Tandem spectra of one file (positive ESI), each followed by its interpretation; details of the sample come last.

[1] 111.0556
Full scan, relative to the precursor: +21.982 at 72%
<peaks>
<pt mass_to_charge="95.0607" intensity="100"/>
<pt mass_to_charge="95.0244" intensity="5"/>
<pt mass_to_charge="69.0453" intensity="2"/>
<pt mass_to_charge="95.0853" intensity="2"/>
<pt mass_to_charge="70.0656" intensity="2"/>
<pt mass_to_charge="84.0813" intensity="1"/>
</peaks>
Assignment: Small ions: 95.0607 C5H7N2+, 95.0244 C4H3N2O+. Ranked ion formulas (unconfirmed): C5H7N2O+, score 0.65. Top candidate: [M+H]+ of C5H6N2O. RT = 5.2 min CE 35.

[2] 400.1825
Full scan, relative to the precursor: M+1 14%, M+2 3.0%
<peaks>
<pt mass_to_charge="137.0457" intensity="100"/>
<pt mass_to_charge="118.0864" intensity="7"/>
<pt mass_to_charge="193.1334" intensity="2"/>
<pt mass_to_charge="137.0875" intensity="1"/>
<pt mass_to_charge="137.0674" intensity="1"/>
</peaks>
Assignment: Small ions: 118.0864 C5H12NO2+. RT = 5.1 min CE 35.

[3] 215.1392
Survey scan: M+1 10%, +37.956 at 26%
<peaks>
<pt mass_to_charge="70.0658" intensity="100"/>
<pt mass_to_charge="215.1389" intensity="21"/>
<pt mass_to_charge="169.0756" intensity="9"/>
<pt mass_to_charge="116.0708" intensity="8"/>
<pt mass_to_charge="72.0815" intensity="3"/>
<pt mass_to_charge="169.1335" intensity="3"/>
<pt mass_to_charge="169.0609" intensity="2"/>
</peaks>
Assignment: Likely H-Pro-Val-OH, CC(C)C(NC(=O)C1CCCN1)C(=O)O or a close isomer (C10H18N2O3, [M+H]+). Class: Carboxylic acids and derivatives. (p = 0.77). RT = 4.0 min CE 35.
Peak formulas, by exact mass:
- 70.0658 C4H8N+
- 116.0708 C5H10NO2+ loss of C5H9NO
- 215.1389 C10H19N2O3+ (precursor)
Possible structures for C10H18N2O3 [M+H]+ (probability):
- 77% H-Pro-Val-OH, CC(C)C(NC(=O)C1CCCN1)C(=O)O
- 23% other

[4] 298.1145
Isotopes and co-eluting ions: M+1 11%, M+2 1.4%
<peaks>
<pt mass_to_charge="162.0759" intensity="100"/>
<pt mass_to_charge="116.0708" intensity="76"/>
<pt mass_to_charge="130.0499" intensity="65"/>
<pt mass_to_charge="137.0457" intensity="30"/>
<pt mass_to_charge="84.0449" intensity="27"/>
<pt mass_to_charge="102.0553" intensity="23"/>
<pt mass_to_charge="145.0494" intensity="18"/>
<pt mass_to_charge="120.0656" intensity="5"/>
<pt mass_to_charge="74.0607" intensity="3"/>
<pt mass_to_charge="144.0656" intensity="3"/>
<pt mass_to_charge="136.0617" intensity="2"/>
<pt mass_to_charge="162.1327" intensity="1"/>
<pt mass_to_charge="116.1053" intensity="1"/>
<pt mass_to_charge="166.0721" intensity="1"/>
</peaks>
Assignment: Small ions: 130.0499 C5H8NO3+, 116.0708 C5H10NO2+, 102.0553 C4H8NO2+, 84.0449 C4H6NO+. RT = 4.5 min CE 35.

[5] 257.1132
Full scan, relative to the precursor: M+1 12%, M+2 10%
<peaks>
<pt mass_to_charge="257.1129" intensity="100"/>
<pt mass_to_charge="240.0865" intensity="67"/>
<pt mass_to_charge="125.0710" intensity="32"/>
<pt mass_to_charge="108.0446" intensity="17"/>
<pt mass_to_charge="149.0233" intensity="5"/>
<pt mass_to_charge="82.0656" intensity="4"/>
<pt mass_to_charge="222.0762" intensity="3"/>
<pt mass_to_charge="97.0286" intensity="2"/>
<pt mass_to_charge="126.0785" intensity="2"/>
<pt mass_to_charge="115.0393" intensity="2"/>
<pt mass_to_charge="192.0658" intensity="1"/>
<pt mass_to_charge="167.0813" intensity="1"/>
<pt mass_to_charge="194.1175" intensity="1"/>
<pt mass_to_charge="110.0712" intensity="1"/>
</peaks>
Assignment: [M+H]+ of C11H16N2O5; best candidate, uncertain: 1-(beta-Ribofuranosyl)-1,4-dihydronicotinamide, NC(=O)C1=CN(C2OC(CO)C(O)C2O)C=CC1. (p = 0.59). RT = 3.9 min CE 35.
Peak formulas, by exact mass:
- 82.0656 C5H8N+
- 108.0446 C6H6NO+
- 125.0710 C6H9N2O+
- 149.0233 C8H5O3+
- 222.0762 C11H12NO4+ loss of H2O + NH3
- 240.0865 C11H14NO5+ loss of NH3
- 257.1129 C11H17N2O5+ (precursor)
Possible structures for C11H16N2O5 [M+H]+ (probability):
- 59% 1-(beta-Ribofuranosyl)-1,4-dihydronicotinamide, NC(=O)C1=CN(C2OC(CO)C(O)C2O)C=CC1
- 3% NC(=O)C1=CN(C2(O)COC(CO)C2O)C=CC1
- 38% other

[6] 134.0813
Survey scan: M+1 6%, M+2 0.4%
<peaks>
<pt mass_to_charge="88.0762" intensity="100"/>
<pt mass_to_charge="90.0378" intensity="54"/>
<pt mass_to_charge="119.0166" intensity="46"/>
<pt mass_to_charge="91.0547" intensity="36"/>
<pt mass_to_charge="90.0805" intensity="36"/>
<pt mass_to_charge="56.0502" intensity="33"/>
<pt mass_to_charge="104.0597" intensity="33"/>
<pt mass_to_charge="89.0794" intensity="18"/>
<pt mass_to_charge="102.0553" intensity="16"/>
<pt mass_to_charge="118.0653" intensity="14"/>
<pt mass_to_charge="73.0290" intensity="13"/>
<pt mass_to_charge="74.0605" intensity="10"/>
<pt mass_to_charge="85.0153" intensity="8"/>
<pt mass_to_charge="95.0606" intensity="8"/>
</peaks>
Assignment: The ion is C5H12NO3+. Some main peaks are unassigned, so the spectrum may be mixed. RT = 5.5 min CE 35.

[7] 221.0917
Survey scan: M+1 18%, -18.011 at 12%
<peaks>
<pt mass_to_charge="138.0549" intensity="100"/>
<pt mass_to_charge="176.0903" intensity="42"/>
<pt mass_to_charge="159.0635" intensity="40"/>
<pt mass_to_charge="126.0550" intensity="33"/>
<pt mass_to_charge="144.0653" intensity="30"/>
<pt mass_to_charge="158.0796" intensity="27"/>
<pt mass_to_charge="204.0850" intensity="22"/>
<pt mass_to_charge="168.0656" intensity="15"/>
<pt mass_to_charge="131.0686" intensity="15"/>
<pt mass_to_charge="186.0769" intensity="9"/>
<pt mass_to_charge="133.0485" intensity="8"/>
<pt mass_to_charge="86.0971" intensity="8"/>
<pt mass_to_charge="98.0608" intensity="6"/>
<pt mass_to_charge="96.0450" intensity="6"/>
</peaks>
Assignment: Best ion formula, uncertain: C11H13N2O3+. The call may need more than this one scan. (p = 0.65). RT = 5.3 min CE 35.
Peak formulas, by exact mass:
- 96.0450 C5H6NO+
- 98.0608 C5H8NO+
- 126.0550 C6H8NO2+ loss of C5H5NO
- 138.0549 C7H8NO2+ loss of C4H5NO
- 144.0653 C6H10NO3+ loss of C5H3N
- 168.0656 C8H10NO3+ loss of C3H3N
Possible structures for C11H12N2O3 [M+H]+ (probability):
- 35% Oxindolylalanine, NC(CC1C(=O)Nc2ccccc21)C(=O)O
- 65% other

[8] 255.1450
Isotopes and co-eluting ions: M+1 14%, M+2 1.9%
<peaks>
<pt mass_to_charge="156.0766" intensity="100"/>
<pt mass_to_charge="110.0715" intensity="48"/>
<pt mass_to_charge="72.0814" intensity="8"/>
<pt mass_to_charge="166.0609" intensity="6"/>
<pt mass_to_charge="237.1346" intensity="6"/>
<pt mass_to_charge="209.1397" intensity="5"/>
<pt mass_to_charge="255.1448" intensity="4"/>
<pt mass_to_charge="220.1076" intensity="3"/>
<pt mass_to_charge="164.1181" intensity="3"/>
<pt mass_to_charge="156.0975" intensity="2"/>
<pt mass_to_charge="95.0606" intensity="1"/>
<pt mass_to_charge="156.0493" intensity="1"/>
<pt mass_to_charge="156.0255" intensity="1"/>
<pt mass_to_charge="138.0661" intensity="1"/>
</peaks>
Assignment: [M+H]+ of C11H18N4O3; a weak lead is valylhistidine, CC(C)C(N)C(=O)NC(Cc1cnc[nH]1)C(=O)O or something close to it. Class: Carboxylic acids and derivatives. (p = 0.52). RT = 4.7 min CE 35.
Peak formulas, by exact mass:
- 72.0814 C4H10N+
- 110.0715 C5H8N3+
- 156.0766 C6H10N3O2+ loss of C5H9NO
- 166.0609 C7H8N3O2+ loss of C4H11NO
- 209.1397 C10H17N4O+ loss of CH2O2
- 237.1346 C11H17N4O2+ loss of H2O
- 255.1448 C11H19N4O3+ (precursor)
Possible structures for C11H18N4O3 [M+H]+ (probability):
- 42% valylhistidine, CC(C)C(N)C(=O)NC(Cc1cnc[nH]1)C(=O)O
- 58% other

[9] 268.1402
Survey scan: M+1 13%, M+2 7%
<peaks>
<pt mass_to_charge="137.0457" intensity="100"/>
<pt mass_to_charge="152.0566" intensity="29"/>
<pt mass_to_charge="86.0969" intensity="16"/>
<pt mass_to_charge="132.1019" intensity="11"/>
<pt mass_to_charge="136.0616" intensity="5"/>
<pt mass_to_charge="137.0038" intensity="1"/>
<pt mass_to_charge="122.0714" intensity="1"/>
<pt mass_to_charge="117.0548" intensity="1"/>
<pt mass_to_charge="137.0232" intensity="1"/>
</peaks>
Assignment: Ion C11H18N5O3+, likely [M+H]+ of C11H17N5O3; structure open. Class: Carboxylic acids and derivatives. (p = 0.89). RT = 4.8 min CE 35.
Peak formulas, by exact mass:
- 86.0969 C5H12N+
- 132.1019 C6H14NO2+
- 136.0616 C5H6N5+
- 137.0457 C5H5N4O+
- 152.0566 C5H6N5O+

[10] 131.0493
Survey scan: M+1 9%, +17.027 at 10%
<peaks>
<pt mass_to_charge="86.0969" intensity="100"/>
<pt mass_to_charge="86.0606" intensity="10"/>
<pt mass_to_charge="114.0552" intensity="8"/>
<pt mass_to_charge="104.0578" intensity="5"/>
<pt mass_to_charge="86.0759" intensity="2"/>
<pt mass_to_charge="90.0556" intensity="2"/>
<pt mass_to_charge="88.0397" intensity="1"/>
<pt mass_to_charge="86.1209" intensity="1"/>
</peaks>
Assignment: No annotation. RT = 4.2 min CE 35.

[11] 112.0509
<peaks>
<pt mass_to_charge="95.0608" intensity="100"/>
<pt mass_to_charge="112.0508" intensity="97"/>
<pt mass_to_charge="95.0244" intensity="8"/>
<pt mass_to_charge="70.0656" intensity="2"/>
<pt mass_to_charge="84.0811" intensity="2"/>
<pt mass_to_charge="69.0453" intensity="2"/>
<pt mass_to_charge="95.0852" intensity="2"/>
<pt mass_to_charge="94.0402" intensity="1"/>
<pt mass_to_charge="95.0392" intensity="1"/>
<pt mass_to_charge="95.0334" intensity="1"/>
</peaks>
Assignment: Ion C4H6N3O+, likely [M+H]+ of C4H5N3O; structure open. Some main peaks are unassigned, so the spectrum may be mixed. RT = 4.7 min CE 35.

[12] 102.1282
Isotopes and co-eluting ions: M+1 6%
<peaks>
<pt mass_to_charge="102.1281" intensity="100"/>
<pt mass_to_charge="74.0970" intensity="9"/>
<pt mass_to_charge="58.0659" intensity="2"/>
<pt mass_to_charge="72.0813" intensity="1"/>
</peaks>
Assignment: [M+H]+ of C6H15N, probably Triethylamine, CCN(CC)CC. Class: Organonitrogen compounds. (p = 0.77). RT = 5.7 min CE 35.
Peak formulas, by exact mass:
- 58.0659 C3H8N+ loss of C3H8
- 72.0813 C4H10N+ loss of C2H6
- 74.0970 C4H12N+ loss of C2H4
- 102.1281 C6H16N+ (precursor)
Possible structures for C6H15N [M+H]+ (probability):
- 77% Triethylamine, CCN(CC)CC
- 23% other

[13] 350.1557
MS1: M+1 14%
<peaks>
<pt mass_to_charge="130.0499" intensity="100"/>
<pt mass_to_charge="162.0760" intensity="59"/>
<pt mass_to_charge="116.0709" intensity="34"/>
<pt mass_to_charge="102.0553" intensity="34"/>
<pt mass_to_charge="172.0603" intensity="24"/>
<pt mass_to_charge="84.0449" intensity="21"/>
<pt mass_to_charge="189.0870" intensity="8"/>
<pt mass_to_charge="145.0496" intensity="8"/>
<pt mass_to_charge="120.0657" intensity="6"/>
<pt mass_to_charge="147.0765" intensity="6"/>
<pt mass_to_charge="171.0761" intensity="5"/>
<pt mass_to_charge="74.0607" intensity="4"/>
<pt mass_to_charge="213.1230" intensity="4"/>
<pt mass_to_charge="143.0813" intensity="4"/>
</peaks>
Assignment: Best ion formula, uncertain: C13H24N3O8+. Class: Carboxylic acids and derivatives. (p = 0.54). RT = 5.1 min CE 35.
Peak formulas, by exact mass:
- 74.0607 C3H8NO+
- 84.0449 C4H6NO+
- 102.0553 C4H8NO2+
- 116.0709 C5H10NO2+
- 120.0657 C4H10NO3+
- 130.0499 C5H8NO3+
- 145.0496 C6H9O4+
- 147.0765 C5H11N2O3+
- 162.0760 C6H12NO4+
- 171.0761 C7H11N2O3+
- 172.0603 C7H10NO4+
- 189.0870 C7H13N2O4+
- 213.1230 C10H17N2O3+

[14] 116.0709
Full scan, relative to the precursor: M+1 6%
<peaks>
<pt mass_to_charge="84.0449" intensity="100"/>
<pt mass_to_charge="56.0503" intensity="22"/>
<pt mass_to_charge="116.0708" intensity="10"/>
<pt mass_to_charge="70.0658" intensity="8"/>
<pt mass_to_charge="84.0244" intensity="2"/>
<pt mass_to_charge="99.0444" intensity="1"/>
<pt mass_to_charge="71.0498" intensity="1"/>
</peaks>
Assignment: Ion C5H10NO2+, likely [M+H]+ of C5H9NO2; structure open. (p = 0.90). RT = 4.9 min CE 35.
Peak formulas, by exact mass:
- 56.0503 C3H6N+ loss of C2H4O2
- 70.0658 C4H8N+ loss of CH2O2
- 84.0449 C4H6NO+ loss of CH4O
- 116.0708 C5H10NO2+ (precursor)
Possible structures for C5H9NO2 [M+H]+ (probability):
- 23% 2-methoxy-3,4-dihydro-2H-pyrrol-5-ol, COC1CCC(O)=N1
- 77% other

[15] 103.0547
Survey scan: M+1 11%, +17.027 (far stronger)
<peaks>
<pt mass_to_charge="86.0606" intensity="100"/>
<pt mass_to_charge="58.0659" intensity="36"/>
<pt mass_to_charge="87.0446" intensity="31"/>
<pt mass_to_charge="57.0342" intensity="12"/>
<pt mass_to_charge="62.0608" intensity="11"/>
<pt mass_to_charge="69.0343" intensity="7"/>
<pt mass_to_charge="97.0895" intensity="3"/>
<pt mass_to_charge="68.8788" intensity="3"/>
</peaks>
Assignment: Best ion formula, uncertain: C8H7+. May be an in-source fragment. Some main peaks are unassigned, so the spectrum may be mixed. RT = 4.4 min CE 35.

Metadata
Species: Saccharomyces cerevisiae
Mass spectrometer: Thermo Q Exactive Orbitrap
Material: yeast cells
Extract: 80% methanol
Genotype: histone H3 H113N mutant
Medium: yeast Synthetic Complete Medium
Project: A pathogenic role for histone H3 copper reductase activity in a yeast model of Friedreich’s Ataxia
Accession: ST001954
